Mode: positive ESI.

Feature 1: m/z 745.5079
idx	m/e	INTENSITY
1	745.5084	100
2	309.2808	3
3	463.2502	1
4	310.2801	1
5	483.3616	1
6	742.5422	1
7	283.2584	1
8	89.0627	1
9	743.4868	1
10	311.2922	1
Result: Tentative composition C38H74NaO12+. This scan alone may not settle the call. RT = 7.4 min

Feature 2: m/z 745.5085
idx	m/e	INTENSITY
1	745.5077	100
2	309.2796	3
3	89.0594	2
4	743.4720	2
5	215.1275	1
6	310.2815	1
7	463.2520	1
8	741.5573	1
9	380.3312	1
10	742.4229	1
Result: Tentative composition C38H74NaO12+. This scan alone may not settle the call. Confidence 0.89. RT = 7.5 min.
Structure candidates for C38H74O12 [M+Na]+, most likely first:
CCCCCCCCC=CCCCCCCCC(=O)OCCOCCOCCOCCOCCOCCOCCOCCOCCOCCO (in silico): 12%
not listed: 88%
Peak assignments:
745.5077 = C38H74NaO12+ (precursor)
309.2796 = C20H37O2+
215.1275 = C11H19O4+
89.0594 = C4H9O2+

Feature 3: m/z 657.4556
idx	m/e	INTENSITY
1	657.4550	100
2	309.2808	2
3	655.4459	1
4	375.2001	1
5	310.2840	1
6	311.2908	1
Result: Tentative composition C34H66NaO10+. This scan alone may not settle the call. RT = 7.5 min

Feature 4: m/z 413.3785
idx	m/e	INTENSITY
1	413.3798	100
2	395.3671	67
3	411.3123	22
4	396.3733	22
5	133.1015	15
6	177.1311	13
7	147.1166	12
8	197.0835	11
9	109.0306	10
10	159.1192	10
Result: Losses from the precursor: H2O to 395.3671. Small ions: 147.1166 C11H15+. RT = 7.7 min

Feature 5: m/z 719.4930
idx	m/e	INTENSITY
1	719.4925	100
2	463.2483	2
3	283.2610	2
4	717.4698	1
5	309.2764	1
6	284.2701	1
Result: Tentative composition C36H72NaO12+. This scan alone may not settle the call. RT = 7.3 min

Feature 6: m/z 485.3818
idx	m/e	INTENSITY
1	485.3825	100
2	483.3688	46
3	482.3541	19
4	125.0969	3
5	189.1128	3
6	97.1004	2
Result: Tentative composition C26H54NaO6+. This scan alone may not settle the call. RT = 7.6 min

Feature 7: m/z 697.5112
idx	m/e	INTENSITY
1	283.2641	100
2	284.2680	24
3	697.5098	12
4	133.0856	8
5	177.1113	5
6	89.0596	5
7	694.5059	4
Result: Tentative composition C36H73O12+. This ion alone may not settle the call. RT = 7.3 min

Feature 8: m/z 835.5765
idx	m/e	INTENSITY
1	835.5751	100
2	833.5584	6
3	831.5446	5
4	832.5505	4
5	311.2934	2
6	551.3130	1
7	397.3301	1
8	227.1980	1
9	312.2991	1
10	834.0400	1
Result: Tentative composition C42H84NaO14+. This ion alone may not settle the call. RT = 7.8 min

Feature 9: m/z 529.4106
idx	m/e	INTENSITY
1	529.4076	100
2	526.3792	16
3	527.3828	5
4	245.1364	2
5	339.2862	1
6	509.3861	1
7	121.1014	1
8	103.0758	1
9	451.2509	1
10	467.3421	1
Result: Small ions: 121.1014 C9H13+, 103.0758 C5H11O2+. RT = 7.6 min

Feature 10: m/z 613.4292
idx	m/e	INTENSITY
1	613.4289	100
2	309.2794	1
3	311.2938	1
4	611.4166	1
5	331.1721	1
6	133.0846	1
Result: Ion C32H62NaO9+, likely [M+Na]+ of C32H62O9; structure open. Class: Fatty Acyls. Confidence 0.77. RT = 7.5 min.
Structure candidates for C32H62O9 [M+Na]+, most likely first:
CCCCCCCCC=CCCCCCCCC(=O)OCCOCCOCCOCCOCCOCCOCCO (in silico): 22%
not listed: 78%
Peak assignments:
613.4289 = C32H62NaO9+ (precursor)
331.1721 = C14H28NaO7+
311.2938 = C20H39O2+
309.2794 = C20H37O2+

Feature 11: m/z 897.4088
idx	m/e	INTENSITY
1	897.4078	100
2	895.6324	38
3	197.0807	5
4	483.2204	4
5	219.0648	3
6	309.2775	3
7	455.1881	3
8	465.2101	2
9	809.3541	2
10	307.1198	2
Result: Ion C42H66NaO19+, likely [M+Na]+ of C42H66O19; structure open. RT = 7.6 min

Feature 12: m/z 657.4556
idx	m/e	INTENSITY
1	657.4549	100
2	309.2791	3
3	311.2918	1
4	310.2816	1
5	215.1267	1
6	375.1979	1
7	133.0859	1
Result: Tentatively CCCCCCCCC=CCCCCCCCC(=O)OCCOCCOCCOCCOCCOCCOCCOCCO or a related isomer (C34H66O10, [M+Na]+). Confidence 0.69. RT = 7.5 min.
Structure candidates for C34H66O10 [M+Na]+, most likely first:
CCCCCCCCC=CCCCCCCCC(=O)OCCOCCOCCOCCOCCOCCOCCOCCO: 69%
not listed: 31%
Peak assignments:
657.4549 = C34H66NaO10+ (precursor)
375.1979 = C16H32NaO8+
309.2791 = C20H37O2+
215.1267 = C11H19O4+

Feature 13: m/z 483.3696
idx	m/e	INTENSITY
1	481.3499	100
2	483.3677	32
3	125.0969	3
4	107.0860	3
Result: Tentative composition C28H51O6+. This scan alone may not settle the call. RT = 7.6 min

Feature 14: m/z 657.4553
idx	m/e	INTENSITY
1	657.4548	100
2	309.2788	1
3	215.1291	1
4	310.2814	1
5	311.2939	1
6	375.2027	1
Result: Tentatively CCCCCCCCC=CCCCCCCCC(=O)OCCOCCOCCOCCOCCOCCOCCOCCO or a related isomer (C34H66O10, [M+Na]+). RT = 7.5 min

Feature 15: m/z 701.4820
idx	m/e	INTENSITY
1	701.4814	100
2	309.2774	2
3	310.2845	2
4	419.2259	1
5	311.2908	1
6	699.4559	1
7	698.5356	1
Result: Tentatively CCCCCCCCC=CCCCCCCCC(=O)OCCOCCOCCOCCOCCOCCOCCOCCOCCO or a related isomer (C36H70O11, [M+Na]+). RT = 7.5 min

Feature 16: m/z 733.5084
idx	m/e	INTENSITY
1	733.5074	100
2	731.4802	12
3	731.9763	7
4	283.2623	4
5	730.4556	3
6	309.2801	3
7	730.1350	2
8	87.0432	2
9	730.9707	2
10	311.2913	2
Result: Small ions: 87.0432 C4H7O2+. RT = 7.7 min

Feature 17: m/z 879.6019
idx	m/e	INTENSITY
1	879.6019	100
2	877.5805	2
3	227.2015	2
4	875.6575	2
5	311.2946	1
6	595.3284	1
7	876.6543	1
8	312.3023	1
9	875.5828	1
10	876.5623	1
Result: Tentative composition C44H88NaO15+. This ion alone may not settle the call. RT = 7.8 min

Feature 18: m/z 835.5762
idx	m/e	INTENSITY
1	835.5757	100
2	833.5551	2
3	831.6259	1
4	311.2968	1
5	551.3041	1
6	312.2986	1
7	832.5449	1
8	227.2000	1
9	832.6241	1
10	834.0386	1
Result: Tentative composition C42H84NaO14+. This ion alone may not settle the call. RT = 7.8 min

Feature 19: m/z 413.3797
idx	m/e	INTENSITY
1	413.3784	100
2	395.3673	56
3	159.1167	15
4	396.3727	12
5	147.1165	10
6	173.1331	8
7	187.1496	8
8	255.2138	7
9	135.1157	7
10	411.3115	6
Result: Ion formula C29H49O+; adduct and structure open. This scan alone may not settle the call. Confidence 0.97. RT = 7.7 min.
Structure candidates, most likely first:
CC(C)CCCC(C)C1CCC2C3=CC=C4CCC(O)CCC4(C)C(CCC21C)C3 as [M+H]+: 8%
Ikshusterol, CCC(CCC(C)C1CCC2C3C(O)C=C4CC(O)CCC4(C)C3CCC12C)C(C)C as [M+H-H2O]+: 6%
C=C(CCC(C)C1CCC2(C)C3=C(CCC12C)C1(C)C(O)CCCC1CC3)C(C)C as [M+H]+: 4%
not listed: 82%
Peak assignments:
413.3784 = C29H49O+ (precursor)
395.3673 = C29H47+ (loss of H2O)
173.1331 = C13H17+
159.1167 = C12H15+
147.1165 = C11H15+
135.1157 = C10H15+

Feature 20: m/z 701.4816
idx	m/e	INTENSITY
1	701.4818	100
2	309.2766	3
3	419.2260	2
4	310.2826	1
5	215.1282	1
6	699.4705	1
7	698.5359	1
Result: Tentatively CCCCCCCCC=CCCCCCCCC(=O)OCCOCCOCCOCCOCCOCCOCCOCCOCCO or a related isomer (C36H70O11, [M+Na]+). Confidence 0.64. RT = 7.4 min.
Structure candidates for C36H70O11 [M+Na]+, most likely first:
CCCCCCCCC=CCCCCCCCC(=O)OCCOCCOCCOCCOCCOCCOCCOCCOCCO: 64%
not listed: 36%
Peak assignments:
701.4818 = C36H70NaO11+ (precursor)
309.2766 = C18H38NaO2+
215.1282 = C11H19O4+

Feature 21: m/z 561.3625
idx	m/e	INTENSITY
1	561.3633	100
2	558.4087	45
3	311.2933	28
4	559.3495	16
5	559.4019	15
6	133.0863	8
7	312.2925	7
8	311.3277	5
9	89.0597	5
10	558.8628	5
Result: Small ions: 89.0597 C4H9O2+. RT = 7.7 min

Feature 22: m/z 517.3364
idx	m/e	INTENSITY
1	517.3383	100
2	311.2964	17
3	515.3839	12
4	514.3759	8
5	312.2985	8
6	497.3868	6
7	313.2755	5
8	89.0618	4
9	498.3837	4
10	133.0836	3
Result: Tentative composition C27H49O9+. This scan alone may not settle the call. RT = 7.8 min

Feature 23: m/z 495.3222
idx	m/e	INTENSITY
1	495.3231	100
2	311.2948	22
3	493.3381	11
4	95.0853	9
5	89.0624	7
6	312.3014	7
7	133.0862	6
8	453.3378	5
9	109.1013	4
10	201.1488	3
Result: Small ions: 109.1013 C8H13+, 95.0853 C7H11+. RT = 7.8 min

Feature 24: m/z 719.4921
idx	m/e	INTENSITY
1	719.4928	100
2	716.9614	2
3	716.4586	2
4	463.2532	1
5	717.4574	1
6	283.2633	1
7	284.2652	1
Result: Tentative composition C36H72NaO12+. RT = 7.3 min

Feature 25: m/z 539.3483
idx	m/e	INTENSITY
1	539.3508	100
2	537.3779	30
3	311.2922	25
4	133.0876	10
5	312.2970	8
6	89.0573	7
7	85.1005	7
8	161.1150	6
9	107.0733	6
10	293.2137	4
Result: Small ions: 85.1005 C6H13+. RT = 7.8 min

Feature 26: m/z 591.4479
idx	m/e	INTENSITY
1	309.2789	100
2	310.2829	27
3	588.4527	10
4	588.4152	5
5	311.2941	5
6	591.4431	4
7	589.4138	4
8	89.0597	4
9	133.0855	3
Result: Ion C32H63O9+, likely [M+H]+ of C32H62O9; structure open. Class: Fatty Acyls. Confidence 0.83. RT = 7.5 min.
Structure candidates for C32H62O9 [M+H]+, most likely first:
CCCCCCCCC=CCCCCCCCC(=O)OCCOCCOCCOCCOCCOCCOCCO (in silico): 18%
not listed: 82%
Peak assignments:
591.4431 = C32H63O9+ (precursor)
311.2941 = C20H39O2+
309.2789 = C20H37O2+

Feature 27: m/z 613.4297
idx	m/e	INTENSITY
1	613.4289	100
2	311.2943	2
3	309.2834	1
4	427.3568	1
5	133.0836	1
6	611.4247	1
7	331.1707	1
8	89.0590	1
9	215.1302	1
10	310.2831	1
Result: Ion formula C32H62NaO9+; adduct and structure open. This scan alone may not settle the call. RT = 7.5 min

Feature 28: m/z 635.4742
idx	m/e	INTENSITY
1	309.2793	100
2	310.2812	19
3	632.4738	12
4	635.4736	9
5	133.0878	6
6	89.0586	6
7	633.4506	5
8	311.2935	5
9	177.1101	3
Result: Tentatively CCCCCCCCC=CCCCCCCCC(=O)OCCOCCOCCOCCOCCOCCOCCOCCO or a related isomer (C34H66O10, [M+H]+). This scan alone may not settle the call. Confidence 0.60. RT = 7.5 min.
Structure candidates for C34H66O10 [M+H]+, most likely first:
CCCCCCCCC=CCCCCCCCC(=O)OCCOCCOCCOCCOCCOCCOCCOCCO: 60%
not listed: 40%
Peak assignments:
635.4736 = C34H67O10+ (precursor)
311.2935 = C20H39O2+
309.2793 = C20H37O2+

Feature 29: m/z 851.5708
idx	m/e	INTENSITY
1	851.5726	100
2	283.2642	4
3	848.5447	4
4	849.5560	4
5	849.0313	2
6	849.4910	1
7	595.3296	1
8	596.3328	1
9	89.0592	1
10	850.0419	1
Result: Tentative composition C42H84NaO15+. This ion alone may not settle the call. RT = 7.3 min

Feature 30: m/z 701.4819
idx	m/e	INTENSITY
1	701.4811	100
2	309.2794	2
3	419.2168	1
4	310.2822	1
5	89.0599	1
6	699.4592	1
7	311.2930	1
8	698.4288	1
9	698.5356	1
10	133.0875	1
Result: Tentative composition C36H70NaO11+. RT = 7.5 min

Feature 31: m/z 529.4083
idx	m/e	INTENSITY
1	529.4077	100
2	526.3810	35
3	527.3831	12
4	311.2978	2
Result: Tentative composition C30H57O7+. This ion alone may not settle the call. RT = 7.6 min

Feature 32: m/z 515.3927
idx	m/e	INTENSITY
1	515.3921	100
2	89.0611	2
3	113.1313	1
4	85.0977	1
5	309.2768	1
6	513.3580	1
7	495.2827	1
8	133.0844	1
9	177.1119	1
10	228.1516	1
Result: Tentative composition C27H56NaO7+. This scan alone may not settle the call. RT = 7.3 min

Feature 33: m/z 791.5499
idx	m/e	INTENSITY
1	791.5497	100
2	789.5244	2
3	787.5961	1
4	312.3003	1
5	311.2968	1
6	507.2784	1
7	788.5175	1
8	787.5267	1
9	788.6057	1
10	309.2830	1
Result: Tentative composition C41H80N2O10P+. This scan alone may not settle the call. RT = 7.8 min

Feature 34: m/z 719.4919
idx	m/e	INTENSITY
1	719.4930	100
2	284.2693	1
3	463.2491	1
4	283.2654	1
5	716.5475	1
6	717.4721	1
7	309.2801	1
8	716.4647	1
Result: Tentative composition C36H72NaO12+. This scan alone may not settle the call. RT = 7.3 min
